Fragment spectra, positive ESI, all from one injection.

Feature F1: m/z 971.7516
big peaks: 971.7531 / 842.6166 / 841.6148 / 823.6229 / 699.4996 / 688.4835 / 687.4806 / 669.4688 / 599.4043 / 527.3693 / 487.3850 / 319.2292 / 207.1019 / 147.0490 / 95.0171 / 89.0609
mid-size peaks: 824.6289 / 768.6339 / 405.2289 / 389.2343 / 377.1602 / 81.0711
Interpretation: No annotation. Observed at 7.5 min.

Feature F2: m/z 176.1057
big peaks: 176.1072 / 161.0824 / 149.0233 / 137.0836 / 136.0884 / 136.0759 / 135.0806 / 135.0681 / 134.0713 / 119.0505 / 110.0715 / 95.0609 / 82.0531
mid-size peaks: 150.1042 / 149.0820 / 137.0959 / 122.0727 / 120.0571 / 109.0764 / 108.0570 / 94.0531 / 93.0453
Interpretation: Fragments with one fitting formula: 161.0824 C8H9N4+, 136.0759 C8H10NO+, 135.0806 C9H11O+, 134.0713 C7H8N3+, 110.0715 C5H8N3+. Possible markers: 136.0759 (tyrosine immonium), 110.0715 (histidine immonium). Observed at 7.7 min.

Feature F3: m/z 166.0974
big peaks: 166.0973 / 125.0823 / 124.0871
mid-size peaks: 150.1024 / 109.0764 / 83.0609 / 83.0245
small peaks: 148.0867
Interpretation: Losses from the precursor: C2H2O to 124.0871. Ion C8H12N3O+, likely [M+H]+ of C8H11N3O; structure open. (p = 0.87). Observed at 7.2 min.
Candidates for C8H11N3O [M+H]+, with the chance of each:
- N-(2,5-dimethylpyrimidin-4-yl)acetamide, CC(=O)Nc1nc(C)ncc1C (in silico): 9%
- CC(=O)Nc1cnc(C)nc1C (in silico): 4%
- CC(=O)Nc1nc(C)cnc1C (in silico): 4%
- other: 83%

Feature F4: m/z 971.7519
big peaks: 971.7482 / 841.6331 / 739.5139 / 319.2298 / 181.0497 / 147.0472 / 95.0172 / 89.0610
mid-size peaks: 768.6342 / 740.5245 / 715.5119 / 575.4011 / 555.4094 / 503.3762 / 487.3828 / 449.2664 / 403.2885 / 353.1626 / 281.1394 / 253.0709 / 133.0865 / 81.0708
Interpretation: Unknown. Observed at 7.2 min.

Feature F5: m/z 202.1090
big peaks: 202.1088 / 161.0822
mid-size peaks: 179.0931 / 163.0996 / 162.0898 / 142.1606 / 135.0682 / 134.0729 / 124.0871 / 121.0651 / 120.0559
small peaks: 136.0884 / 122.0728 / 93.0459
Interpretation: Composition C10H12N5+; not identified further. A better scan would help confirm this. (p = 0.93). Observed at 7.3 min.

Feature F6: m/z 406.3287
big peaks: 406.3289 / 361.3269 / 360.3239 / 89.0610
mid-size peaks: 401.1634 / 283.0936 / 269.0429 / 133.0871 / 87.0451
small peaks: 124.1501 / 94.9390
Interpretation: Losses from the precursor: CH2O2 to 360.3239. Ion formula probably C23H45NNaO3+. A better scan would help confirm this. (p = 0.85). Observed at 7.6 min.
Candidates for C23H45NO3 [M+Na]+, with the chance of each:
- 11-(dodecanoylamino)undecanoic acid, CCCCCCCCCCCC(=O)NCCCCCCCCCCC(=O)O: 7%
- methyl 4-(octadecylamino)-4-oxobutanoate, CCCCCCCCCCCCCCCCCCNC(=O)CCC(=O)OC: 3%
- other: 90%

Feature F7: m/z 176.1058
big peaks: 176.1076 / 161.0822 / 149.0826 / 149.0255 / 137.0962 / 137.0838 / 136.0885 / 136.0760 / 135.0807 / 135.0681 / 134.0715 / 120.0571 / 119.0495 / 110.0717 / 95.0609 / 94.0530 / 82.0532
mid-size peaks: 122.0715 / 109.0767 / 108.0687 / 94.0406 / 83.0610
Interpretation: Fragments with one fitting formula: 161.0822 C8H9N4+, 149.0826 C7H9N4+, 136.0760 C8H10NO+, 135.0807 C9H11O+, 134.0715 C7H8N3+. Possible markers: 136.0760 (tyrosine immonium). Observed at 7.3 min.

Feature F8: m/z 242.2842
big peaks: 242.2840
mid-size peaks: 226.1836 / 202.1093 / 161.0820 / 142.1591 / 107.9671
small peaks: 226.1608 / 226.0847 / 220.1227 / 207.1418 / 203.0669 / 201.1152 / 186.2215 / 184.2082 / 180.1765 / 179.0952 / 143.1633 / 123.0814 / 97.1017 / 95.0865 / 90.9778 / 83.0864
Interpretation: Losses from the precursor: C4H8 to 186.2215. Composition C16H36N+; not identified further. Observed at 7.4 min.

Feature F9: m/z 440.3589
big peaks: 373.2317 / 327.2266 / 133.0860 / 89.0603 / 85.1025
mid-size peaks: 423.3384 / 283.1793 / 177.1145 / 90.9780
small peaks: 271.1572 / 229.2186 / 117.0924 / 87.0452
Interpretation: Ion C22H50NO7+, likely [M+NH4]+ of C22H46O7; structure open. (p = 0.86). Observed at 7.2 min.
Candidates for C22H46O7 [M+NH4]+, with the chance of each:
- CCCCCCCCCCOCCOCCOCCOCCOCCOCCO: 32%
- CC(C)CCCCCCCOCCOCCOCCOCCOCCOCCO: 4%
- other: 64%

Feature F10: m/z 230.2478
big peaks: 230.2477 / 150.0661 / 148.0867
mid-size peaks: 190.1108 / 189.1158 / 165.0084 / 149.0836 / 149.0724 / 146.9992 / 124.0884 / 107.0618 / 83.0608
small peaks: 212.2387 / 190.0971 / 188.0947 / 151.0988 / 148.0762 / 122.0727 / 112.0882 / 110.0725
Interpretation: Ion formula probably C14H32NO+. A better scan would help confirm this. Observed at 7.6 min.

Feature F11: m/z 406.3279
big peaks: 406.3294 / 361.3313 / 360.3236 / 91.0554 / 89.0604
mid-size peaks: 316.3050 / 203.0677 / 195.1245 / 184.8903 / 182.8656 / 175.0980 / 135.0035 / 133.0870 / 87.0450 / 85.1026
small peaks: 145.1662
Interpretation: Losses from the precursor: CH2O2 to 360.3236. Ion formula probably C23H45NNaO3+. A better scan would help confirm this. (p = 0.70). Observed at 7.4 min.

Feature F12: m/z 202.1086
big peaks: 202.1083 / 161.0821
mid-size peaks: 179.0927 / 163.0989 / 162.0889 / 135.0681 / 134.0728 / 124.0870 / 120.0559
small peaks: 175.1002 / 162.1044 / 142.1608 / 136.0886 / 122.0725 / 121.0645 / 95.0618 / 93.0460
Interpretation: Ion formula probably C10H12N5+. A better scan would help confirm this. (p = 0.84). Observed at 7.6 min.

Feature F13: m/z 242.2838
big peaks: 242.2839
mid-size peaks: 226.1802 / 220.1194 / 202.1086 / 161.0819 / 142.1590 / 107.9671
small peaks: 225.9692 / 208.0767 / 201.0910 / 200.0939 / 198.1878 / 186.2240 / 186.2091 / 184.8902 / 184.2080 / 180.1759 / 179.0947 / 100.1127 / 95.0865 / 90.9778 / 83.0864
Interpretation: Composition C16H36N+; not identified further. Observed at 7.7 min.

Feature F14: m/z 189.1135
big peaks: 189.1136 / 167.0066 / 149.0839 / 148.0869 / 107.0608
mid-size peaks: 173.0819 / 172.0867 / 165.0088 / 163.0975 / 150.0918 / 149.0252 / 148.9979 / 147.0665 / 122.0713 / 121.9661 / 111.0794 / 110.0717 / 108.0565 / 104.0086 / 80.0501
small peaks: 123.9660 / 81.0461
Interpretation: Ion formula probably C10H13N4+. (p = 0.88). Observed at 7.2 min.

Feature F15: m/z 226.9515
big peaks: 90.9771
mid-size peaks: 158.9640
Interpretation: Probably not a sample metabolite as such: salt cluster ion, C3HO4F3Na3+. (p = 0.97). Observed at 7.5 min.

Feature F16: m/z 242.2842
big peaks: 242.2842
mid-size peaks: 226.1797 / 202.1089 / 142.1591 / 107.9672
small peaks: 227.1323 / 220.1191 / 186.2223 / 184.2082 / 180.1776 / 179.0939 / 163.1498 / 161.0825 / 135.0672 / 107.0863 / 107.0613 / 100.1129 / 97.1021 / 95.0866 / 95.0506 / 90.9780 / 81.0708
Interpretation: Losses from the precursor: C4H8 to 186.2223. Ion formula probably C16H36N+. Observed at 7.2 min.

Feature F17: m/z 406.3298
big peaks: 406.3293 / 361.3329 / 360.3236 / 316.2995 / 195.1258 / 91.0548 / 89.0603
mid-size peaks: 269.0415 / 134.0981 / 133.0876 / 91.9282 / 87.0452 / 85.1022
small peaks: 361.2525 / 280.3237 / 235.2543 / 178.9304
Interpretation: Ion formula probably C23H45NNaO3+. A better scan would help confirm this. (p = 0.80). Observed at 7.2 min.

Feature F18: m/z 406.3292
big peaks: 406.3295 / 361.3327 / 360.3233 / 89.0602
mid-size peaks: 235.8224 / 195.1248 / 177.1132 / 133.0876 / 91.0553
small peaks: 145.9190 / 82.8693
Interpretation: Losses from the precursor: CH2O2 to 360.3233. Ion formula probably C23H45NNaO3+. A better scan would help confirm this. (p = 0.69). Observed at 7.7 min.

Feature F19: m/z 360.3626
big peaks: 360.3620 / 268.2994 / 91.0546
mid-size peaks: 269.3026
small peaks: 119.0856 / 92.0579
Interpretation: [M]+ of C25H46N; probably Cetalkonium, CCCCCCCCCCCCCCCC[N+](C)(C)Cc1ccccc1 or a near isomer. Likely class: Benzene and substituted derivatives. (p = 0.71). Observed at 7.7 min.
Candidates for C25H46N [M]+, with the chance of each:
- Cetalkonium, CCCCCCCCCCCCCCCC[N+](C)(C)Cc1ccccc1: 71%
- other: 29%

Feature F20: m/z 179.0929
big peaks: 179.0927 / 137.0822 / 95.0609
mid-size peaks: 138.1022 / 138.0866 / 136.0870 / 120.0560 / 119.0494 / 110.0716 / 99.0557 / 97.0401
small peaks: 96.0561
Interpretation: Losses from the precursor: C2H2O to 137.0822. Ion C8H11N4O+, likely [M+H]+ of C8H10N4O; structure open. (p = 0.83). Observed at 7.2 min.

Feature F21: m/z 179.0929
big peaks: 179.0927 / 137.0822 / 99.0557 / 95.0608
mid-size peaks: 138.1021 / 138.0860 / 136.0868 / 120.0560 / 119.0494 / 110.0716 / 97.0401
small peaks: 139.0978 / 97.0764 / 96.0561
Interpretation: Losses from the precursor: C2H2O to 137.0822. Ion C8H11N4O+, likely [M+H]+ of C8H10N4O; structure open. (p = 0.82). Observed at 7.3 min.

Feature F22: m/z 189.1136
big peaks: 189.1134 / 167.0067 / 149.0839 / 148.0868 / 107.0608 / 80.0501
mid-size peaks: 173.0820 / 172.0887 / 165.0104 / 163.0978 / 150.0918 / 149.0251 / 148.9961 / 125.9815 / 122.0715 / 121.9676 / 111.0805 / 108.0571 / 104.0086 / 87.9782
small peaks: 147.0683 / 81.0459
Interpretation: Ion formula probably C10H13N4+. (p = 0.88). Observed at 7.3 min.

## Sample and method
Listed for the study as a whole: Homo sapiens, environmental samples
Instrument: Orbitrap (Q-Exactive)
Preparation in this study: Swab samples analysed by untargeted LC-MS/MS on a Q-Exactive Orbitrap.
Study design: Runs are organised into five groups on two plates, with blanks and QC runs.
Material: swab
MassIVE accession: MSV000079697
